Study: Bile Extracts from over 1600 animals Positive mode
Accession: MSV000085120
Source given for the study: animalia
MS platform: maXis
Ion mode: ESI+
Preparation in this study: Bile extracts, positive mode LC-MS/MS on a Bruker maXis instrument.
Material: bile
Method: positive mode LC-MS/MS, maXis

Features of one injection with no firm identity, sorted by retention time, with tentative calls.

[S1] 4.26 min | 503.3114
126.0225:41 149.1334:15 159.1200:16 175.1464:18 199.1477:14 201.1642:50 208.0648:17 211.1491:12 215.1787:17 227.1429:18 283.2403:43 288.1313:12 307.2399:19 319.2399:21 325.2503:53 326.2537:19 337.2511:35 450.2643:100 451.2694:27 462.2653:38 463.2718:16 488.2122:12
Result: [M+NH4]+ of C25H43NO6S; a weak lead is CC(CC(=O)NCCS(=O)(=O)O)C1CCC2C3C(O)CC4CC(O)CCC4(C)C3CCC12C or something close to it. Likely class: Steroids and steroid derivatives. (p = 0.59).
Peak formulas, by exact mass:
  126.0225: C2H8NO3S+
  159.1200: C9H19S+
  199.1477: C15H19+
  201.1642: C15H21+
  208.0648: C7H14NO4S+
  211.1491: C16H19+
  215.1787: C16H23+
  227.1429: C16H19O+
  288.1313: C12H20N2O6+•
  325.2503: C23H33O+
  450.2643: C25H40NO4S+ loss of 2 H2O + NH3
Candidates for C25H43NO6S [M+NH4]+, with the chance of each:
  CC(CC(=O)NCCS(=O)(=O)O)C1CCC2C3C(O)CC4CC(O)CCC4(C)C3CCC12C 0.37
  CC(CC(=O)NCCS(=O)(=O)O)C1CCC2C1C(C)CC1C2C(O)CC2CC(O)CCC21C 0.07
  not listed 0.56

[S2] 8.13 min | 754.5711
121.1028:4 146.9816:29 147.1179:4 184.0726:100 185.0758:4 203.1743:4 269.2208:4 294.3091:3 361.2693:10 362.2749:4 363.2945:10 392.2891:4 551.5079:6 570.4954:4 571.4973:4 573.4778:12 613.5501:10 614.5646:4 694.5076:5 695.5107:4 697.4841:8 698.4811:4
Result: Ion formula probably C43H81NO7P+. A better scan would help confirm this. (p = 0.74).
Peak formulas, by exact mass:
  184.0726: C5H15NO4P+

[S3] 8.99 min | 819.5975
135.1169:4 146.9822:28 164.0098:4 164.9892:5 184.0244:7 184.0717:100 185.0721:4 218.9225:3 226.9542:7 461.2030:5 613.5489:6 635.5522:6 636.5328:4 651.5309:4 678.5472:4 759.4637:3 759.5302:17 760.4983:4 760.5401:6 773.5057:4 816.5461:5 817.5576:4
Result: Ion C47H84N2O7P+, likely [M+H]+ of C47H83N2O7P; structure open. (p = 0.76).
Peak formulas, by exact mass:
  184.0717: C9H12O4+•
  759.5302: C45H76O7P+ loss of C2H8N2

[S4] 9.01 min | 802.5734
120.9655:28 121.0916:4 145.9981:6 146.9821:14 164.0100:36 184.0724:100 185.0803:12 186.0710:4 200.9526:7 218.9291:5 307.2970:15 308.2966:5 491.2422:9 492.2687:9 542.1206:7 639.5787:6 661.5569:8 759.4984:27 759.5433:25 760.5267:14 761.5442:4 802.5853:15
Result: Ion formula probably C47H81NO7P+. (p = 0.76).
Peak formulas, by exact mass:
  164.0100: C4H7NO4P+
  184.0724: C5H15NO4P+
  185.0803: C9H13O4+
  661.5569: C45H73O3+
  760.5267: C44H75NO7P+ loss of C3H6
  761.5442: C45H78O7P+ loss of C2H3N
